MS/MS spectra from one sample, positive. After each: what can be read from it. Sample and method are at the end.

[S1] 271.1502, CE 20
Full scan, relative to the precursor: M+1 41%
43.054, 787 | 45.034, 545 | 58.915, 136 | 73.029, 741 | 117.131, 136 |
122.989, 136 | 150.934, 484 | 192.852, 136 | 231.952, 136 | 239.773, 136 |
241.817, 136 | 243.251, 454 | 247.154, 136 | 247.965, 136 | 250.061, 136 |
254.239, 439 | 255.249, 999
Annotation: Fragments with one fitting formula: 73.029 C3H5O2+, 45.034 C2H5O+, 43.054 C3H7+. tR 1572 s.

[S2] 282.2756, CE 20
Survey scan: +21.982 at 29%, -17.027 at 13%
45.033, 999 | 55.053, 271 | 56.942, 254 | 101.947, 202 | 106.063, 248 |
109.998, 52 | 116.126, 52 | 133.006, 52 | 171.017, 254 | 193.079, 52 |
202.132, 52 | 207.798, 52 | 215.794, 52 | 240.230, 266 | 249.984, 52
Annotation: Ion formula probably C18H36NO+. A better scan would help confirm this. Confidence 0.81. tR 1572 s.
Annotated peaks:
- 45.033 = C2H5O+
- 55.053 = C4H7+
- 240.230 = C15H30NO+

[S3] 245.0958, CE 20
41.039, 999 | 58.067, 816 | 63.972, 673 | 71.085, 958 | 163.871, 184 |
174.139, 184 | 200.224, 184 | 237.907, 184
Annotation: Fragments with one fitting formula: 71.085 C5H11+, 41.039 C3H5+. tR 1572 s.

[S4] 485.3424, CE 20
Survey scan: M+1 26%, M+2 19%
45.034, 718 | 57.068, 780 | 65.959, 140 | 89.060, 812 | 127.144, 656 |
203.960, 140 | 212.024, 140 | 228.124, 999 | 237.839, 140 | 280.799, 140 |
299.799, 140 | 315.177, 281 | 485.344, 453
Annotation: Fragments with one fitting formula: 89.060 C4H9O2+, 57.068 C4H9+, 45.034 C2H5O+. tR 1572 s.

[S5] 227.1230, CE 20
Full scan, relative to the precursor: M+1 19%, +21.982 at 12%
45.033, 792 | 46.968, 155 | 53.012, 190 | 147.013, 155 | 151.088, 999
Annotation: Fragments with one fitting formula: 53.012 C2HN2+, 45.033 C2H5O+. tR 1572 s.

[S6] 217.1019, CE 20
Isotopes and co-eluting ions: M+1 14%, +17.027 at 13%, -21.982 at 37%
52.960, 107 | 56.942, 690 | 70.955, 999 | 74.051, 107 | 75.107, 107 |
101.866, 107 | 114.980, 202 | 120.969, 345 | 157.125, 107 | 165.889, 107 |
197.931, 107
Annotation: Reads as inorganic or metal-containing ion. A better scan would help confirm this. Confidence 0.78. tR 1572 s.

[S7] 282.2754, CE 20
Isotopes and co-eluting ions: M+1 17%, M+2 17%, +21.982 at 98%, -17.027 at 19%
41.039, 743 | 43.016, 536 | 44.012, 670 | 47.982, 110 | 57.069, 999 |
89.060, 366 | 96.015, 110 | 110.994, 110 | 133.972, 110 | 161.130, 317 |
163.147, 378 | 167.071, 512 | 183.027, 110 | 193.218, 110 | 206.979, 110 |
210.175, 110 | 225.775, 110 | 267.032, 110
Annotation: Ion formula probably C18H36NO+. A better scan would help confirm this. Confidence 0.79. tR 1572 s.
Annotated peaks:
- 41.039 = C3H5+
- 43.016 = C2H3O+
- 44.012 = CH2NO+
- 57.069 = C4H9+

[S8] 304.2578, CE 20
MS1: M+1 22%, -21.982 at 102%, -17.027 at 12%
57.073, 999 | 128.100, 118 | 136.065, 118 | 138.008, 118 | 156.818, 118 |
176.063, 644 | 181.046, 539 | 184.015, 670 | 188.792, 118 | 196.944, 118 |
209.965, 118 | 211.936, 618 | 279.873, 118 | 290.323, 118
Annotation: Composition C18H35NNaO+; not identified further. This ion alone may not settle the call. Some main peaks are unassigned, so the spectrum may be mixed. tR 1573 s.

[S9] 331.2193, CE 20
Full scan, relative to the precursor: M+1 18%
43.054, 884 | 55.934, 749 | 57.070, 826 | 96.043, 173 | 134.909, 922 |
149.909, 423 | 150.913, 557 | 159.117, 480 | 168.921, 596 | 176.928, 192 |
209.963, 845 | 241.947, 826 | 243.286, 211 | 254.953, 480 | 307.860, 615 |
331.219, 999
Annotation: Fragments with one fitting formula: 57.070 C4H9+, 43.054 C3H7+. tR 1573 s.

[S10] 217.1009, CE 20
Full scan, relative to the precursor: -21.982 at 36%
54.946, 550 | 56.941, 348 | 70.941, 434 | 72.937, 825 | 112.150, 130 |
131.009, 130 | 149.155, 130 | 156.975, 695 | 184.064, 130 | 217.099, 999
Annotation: Reads as inorganic or metal-containing ion. A better scan would help confirm this. Confidence 0.77. tR 1573 s.

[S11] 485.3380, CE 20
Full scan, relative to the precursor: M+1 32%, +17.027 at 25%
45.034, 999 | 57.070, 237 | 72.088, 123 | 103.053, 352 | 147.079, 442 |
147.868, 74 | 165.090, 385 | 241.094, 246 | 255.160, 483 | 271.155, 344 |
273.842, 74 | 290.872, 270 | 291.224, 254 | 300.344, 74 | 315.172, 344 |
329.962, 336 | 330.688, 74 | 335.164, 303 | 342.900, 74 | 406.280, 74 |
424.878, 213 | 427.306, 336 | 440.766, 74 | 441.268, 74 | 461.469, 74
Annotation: Ranked ion formulas (unconfirmed): C26H49N2O4S+ 0.17. Fragments with one fitting formula: 57.070 C4H9+, 45.034 C2H5O+. tR 1573 s.

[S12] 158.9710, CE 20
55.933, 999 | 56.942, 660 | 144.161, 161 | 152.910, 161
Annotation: Reads as inorganic or metal-containing ion. Confidence 0.65. tR 1573 s.

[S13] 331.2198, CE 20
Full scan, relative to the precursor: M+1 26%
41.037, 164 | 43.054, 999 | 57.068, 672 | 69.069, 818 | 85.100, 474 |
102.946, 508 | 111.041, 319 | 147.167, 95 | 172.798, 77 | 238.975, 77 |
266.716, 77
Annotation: Ranked ion formulas (unconfirmed): C16H31N2O5+ 0.78; C19H32NaO3+ 0.12. Top candidate: [M+H]+ of C16H30N2O5. If C16H31N2O5+: assigned ions: 85.100 C6H13+, 69.069 C5H9+, 57.068 C4H9+, 43.054 C3H7+, 41.037 C3H5+. tR 1573 s.

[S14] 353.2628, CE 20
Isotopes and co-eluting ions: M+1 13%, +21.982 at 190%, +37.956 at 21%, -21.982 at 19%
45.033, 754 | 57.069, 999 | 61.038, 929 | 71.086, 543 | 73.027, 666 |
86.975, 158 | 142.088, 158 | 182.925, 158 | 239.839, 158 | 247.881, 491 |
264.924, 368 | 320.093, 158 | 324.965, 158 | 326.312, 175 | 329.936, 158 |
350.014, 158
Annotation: Ion formula probably C21H37O4+. This ion alone may not settle the call. Some main peaks are unassigned, so the spectrum may be mixed. tR 1573 s.

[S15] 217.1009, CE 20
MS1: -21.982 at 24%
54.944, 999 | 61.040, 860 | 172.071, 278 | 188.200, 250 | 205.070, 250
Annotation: Reads as inorganic or metal-containing ion. A better scan would help confirm this. Confidence 0.72. tR 1574 s.

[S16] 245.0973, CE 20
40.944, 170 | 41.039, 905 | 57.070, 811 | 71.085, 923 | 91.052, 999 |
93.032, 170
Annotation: Ranked ion formulas (unconfirmed): C15H17OS+ 0.69; C18H13O+ 0.12; C9H18NaO6+ 0.10. If C15H17OS+: peaks explained: 93.032 C6H5O+, 91.052 C7H7+, 71.085 C5H11+, 57.070 C4H9+, 41.039 C3H5+. tR 1574 s.

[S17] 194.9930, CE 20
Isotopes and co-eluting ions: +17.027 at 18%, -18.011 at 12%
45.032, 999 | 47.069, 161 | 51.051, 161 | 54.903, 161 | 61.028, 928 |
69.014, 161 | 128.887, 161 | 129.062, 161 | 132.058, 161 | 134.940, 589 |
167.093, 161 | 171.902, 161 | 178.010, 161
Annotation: Fragments with one fitting formula: 45.032 C2H5O+. tR 1574 s.

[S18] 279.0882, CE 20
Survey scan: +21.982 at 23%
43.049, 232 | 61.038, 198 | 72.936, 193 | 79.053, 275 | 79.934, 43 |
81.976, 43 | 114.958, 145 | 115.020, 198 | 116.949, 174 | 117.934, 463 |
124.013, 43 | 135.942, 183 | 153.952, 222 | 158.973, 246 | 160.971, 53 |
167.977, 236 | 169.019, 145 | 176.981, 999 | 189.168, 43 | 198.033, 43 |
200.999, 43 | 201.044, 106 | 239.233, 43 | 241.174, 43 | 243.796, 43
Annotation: Ion formula probably C18H16OP+. A better scan would help confirm this. Some main peaks are unassigned, so the spectrum may be mixed. tR 1574 s.

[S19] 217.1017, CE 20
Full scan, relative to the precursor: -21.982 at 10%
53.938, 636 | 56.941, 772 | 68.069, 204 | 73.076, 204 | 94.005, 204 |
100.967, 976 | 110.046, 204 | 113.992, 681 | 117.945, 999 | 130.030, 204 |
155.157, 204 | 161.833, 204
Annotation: Reads as inorganic or metal-containing ion. A better scan would help confirm this. Confidence 0.78. tR 1574 s.

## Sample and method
Species: Homo sapiens
Acquired on: Bruker TIMS tof MS
Preparation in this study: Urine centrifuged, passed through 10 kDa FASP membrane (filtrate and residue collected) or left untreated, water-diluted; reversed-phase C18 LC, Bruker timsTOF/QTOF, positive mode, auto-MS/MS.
Sample metadata: extract: FASP filtrate; material: urine; chromatography: Reversed phase; Bruker Intensity Solo 1.8 C18-2 (2.1 × 100 mm 1.8 μm 90 Å); sample source: Urine
Study: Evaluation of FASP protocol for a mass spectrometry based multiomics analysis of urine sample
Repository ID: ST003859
